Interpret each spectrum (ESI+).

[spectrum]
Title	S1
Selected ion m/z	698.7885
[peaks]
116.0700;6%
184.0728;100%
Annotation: Likely multiply charged ion. This ion alone may not settle the call. Estimated probability 0.90. RT 547 s. CE 20.

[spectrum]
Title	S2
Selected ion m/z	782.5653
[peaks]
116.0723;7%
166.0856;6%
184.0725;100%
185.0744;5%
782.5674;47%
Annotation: Ion C44H81NO8P+, likely [M+H]+ of C44H80NO8P; structure open. Class: Glycerophospholipids. Estimated probability 0.82. RT 547 s. CE 20.
Fragment ions: 782.5674 precursor | 184.0725 C5H15NO4P+ | 166.0856 C9H12NO2+ | 116.0723 C5H10NO2+

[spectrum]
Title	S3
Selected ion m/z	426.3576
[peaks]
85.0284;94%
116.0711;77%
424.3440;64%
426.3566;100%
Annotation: Best ion formula, uncertain: C25H48NO4+. Class: Fatty Acyls. Estimated probability 0.82. RT 548 s. CE 20.
Fragment ions: 426.3566 precursor | 116.0711 C5H10NO2+ | 85.0284 C4H5O2+

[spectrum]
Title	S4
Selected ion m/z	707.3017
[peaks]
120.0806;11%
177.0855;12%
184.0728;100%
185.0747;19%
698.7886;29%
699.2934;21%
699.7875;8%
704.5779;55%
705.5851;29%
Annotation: Likely multiply charged ion. This ion alone may not settle the call. Estimated probability 0.90. RT 549 s. CE 20.

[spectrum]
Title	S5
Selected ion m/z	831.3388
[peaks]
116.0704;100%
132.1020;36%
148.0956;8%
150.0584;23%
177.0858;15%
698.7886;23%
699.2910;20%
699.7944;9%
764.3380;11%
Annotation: Fragments with one fitting formula: 148.0956 C6H14NO3+, 116.0704 C5H10NO2+. Formula: undetermined. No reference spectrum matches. The spectrum may be mixed. RT 551 s. CE 20.

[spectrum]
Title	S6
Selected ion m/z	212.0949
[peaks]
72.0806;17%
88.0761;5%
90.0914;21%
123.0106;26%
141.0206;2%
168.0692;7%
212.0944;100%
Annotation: Composition C7H18NO4S+; not identified further. Estimated probability 1.00. RT 552 s. CE 20.
Fragment ions: 212.0944 precursor | 168.0692 C5H14NO3S+ (C2H4O lost) | 141.0206 C3H9O4S+ (C4H9N lost) | 123.0106 C3H7O3S+ (C4H11NO lost) | 90.0914 C4H12NO+ (C3H6O3S lost) | 88.0761 C4H10NO+ (C3H8O3S lost) | 72.0806 C4H10N+ (C3H8O4S lost)
Structure candidates for C7H17NO4S [M+H]+, most likely first: C[N+](C)(CCO)CCCS(=O)(=O)[O-] (30%) | none of these (70%)

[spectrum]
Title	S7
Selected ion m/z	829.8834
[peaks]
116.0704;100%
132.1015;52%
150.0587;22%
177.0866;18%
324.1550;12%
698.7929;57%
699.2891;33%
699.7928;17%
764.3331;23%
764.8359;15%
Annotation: Likely multiply charged ion. This ion alone may not settle the call. Estimated probability 0.90. RT 553 s. CE 20.

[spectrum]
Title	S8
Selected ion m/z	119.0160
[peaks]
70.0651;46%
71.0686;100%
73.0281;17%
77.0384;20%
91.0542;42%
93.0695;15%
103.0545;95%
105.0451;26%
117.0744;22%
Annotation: Fragments with one fitting formula: 73.0281 C3H5O2+. Formula: undetermined. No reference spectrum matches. RT 554 s. CE 20.

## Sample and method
Sample origin: Homo sapiens
MS platform: Bruker Impact II QqTOF
Run details: material: serum; method: HILIC; SeQuant ZIC-pHILIC Column; Bruker Impact II QqTOF; clinical group: compensated NAFLD-related cirrhosis; chromatography: HILIC; SeQuant ZIC-pHILIC Column
Project: Cirrhosis-related metabolomics study
